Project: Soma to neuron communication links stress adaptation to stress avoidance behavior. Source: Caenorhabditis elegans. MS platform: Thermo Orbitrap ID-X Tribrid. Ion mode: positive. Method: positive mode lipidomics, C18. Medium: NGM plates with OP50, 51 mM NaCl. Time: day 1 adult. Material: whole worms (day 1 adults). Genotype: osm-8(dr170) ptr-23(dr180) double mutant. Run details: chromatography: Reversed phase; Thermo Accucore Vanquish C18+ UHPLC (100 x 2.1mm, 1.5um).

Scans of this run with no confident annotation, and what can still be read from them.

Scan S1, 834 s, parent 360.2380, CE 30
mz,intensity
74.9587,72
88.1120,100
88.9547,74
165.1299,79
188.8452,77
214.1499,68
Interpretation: Best ion formula, uncertain: C18H34NO6+. A better scan would help confirm this. Much of the strong signal is not assigned to this ion. The spectrum may be mixed.

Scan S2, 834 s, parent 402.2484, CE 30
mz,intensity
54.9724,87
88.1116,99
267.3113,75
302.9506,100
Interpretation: Best ion formula, uncertain: C20H36NO7+. This ion alone may not settle the call. Much of the strong signal is not assigned to this ion. The spectrum may be mixed.

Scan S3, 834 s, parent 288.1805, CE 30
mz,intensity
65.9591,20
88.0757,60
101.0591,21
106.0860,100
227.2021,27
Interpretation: Best ion formula, uncertain: C14H26NO5+. A better scan would help confirm this. The spectrum may be mixed.
Fragment ions: 88.0757 C4H10NO+ | 101.0591 C5H9O2+ (C9H17NO3 lost) | 106.0860 C4H12NO2+ (C10H14O3 lost)

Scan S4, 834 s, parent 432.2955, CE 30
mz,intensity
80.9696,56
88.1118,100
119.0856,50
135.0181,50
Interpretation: Best ion formula, uncertain: C22H42NO7+. A better scan would help confirm this. The spectrum may be mixed.
Fragment ions: 88.1118 C5H14N+ | 119.0856 C9H11+

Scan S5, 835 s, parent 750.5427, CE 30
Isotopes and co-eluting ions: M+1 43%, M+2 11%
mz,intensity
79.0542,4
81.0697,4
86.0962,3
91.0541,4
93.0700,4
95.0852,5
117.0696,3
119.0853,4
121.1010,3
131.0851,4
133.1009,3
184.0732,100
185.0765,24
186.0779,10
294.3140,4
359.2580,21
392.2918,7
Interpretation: Best ion formula, uncertain: C43H77NO7P+.
Fragment ions: 95.0852 C7H11+ | 119.0853 C9H11+ | 131.0851 C10H11+ | 184.0732 C5H15NO4P+ | 359.2580 C23H35O3+ | 392.2918 C20H43NO4P+

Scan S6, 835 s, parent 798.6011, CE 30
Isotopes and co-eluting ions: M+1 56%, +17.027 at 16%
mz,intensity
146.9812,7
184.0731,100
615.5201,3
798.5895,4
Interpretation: Best ion formula, uncertain: C45H85NO8P+.
Fragment ions: 184.0731 C5H15NO4P+

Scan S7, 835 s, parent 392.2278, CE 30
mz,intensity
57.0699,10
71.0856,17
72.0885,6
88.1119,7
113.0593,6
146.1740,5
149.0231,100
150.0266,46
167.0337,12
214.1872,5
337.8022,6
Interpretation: Best ion formula, uncertain: C18H34NO8+. This ion alone may not settle the call. The spectrum may be mixed.
Fragment ions: 57.0699 C4H9+ | 71.0856 C5H11+ | 88.1119 C5H14N+ | 113.0593 C6H9O2+ | 149.0231 C8H5O3+ | 167.0337 C8H7O4+

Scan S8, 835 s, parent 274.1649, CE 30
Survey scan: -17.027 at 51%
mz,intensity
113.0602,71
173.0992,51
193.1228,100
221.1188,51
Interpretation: Best ion formula, uncertain: C13H24NO5+.
Fragment ions: 113.0602 C6H9O2+ (C7H15NO3 lost) | 193.1228 C12H17O2+ (CH7NO3 lost)

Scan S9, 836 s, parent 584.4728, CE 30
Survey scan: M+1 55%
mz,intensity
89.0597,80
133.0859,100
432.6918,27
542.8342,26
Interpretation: Ion C30H66NO9+, likely [M+NH4]+ of C30H62O9; structure open.
Fragment ions: 89.0597 C4H9O2+ | 133.0859 C6H13O3+
Ranked candidates for C30H62O9 [M+NH4]+: CCCCCCCCCCCCCCOCCOCCOCCOCCOCCOCCOCCOCCO 0.34 | CCCCCCCCOCCOCCOCCOCCOCCOCCOCCOCCOCCCCCC 0.05 | CCCCCCCOCCOCCOCCOCCOCCOCCOCCOCCOCCCCCCC 0.05 | other 0.56

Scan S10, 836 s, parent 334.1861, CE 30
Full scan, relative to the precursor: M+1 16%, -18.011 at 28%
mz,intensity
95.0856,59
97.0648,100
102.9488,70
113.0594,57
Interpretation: Best ion formula, uncertain: C15H28NO7+. A better scan would help confirm this.
Fragment ions: 95.0856 C7H11+ | 97.0648 C6H9O+ | 113.0594 C6H9O2+

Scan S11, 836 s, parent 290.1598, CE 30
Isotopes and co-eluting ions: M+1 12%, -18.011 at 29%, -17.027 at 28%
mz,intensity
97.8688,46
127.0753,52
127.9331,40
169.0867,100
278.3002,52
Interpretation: Composition C13H24NO6+; not identified further. A better scan would help confirm this.

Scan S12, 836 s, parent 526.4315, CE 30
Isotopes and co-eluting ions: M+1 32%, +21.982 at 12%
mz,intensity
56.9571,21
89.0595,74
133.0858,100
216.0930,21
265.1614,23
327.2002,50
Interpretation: Ion C27H60NO8+, likely [M+NH4]+ of C27H56O8; structure open. Class: Organooxygen compounds.
Fragment ions: 327.2002 C14H31O8+ (C13H29N lost)
Ranked candidates for C27H56O8 [M+NH4]+: CCCCCCCCCCCCCOCCOCCOCCOCCOCCOCCOCCO 0.13 | CCCCCCCCCCCC(C)OCCOCCOCCOCCOCCOCCOCCO (in silico) 0.04 | other 0.83

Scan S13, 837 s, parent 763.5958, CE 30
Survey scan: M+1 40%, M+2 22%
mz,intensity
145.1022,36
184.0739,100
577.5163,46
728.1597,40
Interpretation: Ion C41H84N2O8P+, likely [M+NH4]+ of C41H80NO8P; structure open.
Fragment ions: 184.0739 C5H15NO4P+

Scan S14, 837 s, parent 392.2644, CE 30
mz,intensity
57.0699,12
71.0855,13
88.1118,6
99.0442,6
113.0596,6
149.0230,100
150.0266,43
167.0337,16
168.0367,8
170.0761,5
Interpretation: Low-mass fragments fit 113.0596 C6H9O2+, 99.0442 C5H7O2+, 88.1118 C5H14N+, 71.0855 C5H11+, 57.0699 C4H9+. The spectrum may be mixed.

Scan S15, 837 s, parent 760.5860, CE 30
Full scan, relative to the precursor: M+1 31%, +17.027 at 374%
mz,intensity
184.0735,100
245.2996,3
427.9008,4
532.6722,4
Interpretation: Ion C42H83NO8P+, likely [M+H]+ of C42H82NO8P; structure open.
Fragment ions: 184.0735 C5H15NO4P+

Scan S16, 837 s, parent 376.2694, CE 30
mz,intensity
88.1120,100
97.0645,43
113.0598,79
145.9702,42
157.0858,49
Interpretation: Best ion formula, uncertain: C19H38NO6+. The spectrum may be mixed.
Fragment ions: 88.1120 C5H14N+ | 97.0645 C6H9O+ | 113.0598 C6H9O2+ | 157.0858 C8H13O3+

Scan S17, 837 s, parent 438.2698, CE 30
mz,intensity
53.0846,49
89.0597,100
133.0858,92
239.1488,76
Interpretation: Best ion formula, uncertain: C20H40NO9+. This ion alone may not settle the call. The spectrum may be mixed.
Fragment ions: 89.0597 C4H9O2+ | 133.0858 C6H13O3+ | 239.1488 C10H23O6+ (C10H17NO3 lost)

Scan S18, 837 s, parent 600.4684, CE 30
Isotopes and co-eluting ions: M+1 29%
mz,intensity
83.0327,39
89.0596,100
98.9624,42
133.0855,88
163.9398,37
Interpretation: [M+NH4]+ of C30H62O10; probably Polidocanol, CCCCCCCCCCCCOCCOCCOCCOCCOCCOCCOCCOCCOCCO or a near isomer.
Fragment ions: 89.0596 C4H9O2+ | 133.0855 C6H13O3+
Ranked candidates for C30H62O10 [M+NH4]+: Polidocanol, CCCCCCCCCCCCOCCOCCOCCOCCOCCOCCOCCOCCOCCO 0.32 | CCCCCCOCCOCCOCCOCCOCCOCCOCCOCCOCCOCCCCCC 0.08 | CCCCCCCOCCOCCOCCOCCOCCOCCOCCOCCOCCOCCCCC 0.07 | other 0.53

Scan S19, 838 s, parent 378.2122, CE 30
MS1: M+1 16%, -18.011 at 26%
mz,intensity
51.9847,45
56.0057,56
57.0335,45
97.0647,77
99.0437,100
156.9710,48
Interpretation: Ion C17H32NO8+, likely [M+NH4]+ of C17H28O8; structure open. A better scan would help confirm this.
Fragment ions: 57.0335 C3H5O+ | 97.0647 C6H9O+ | 99.0437 C5H7O2+
Ranked candidates for C17H28O8 [M+NH4]+: C(OCC(COCC1CO1)(COCC1CO1)COCC1CO1)C1CO1 0.34 | CCC(=O)OCC(COC(=O)CC)(COC(=O)CC)COC(=O)CC 0.05 | other 0.61
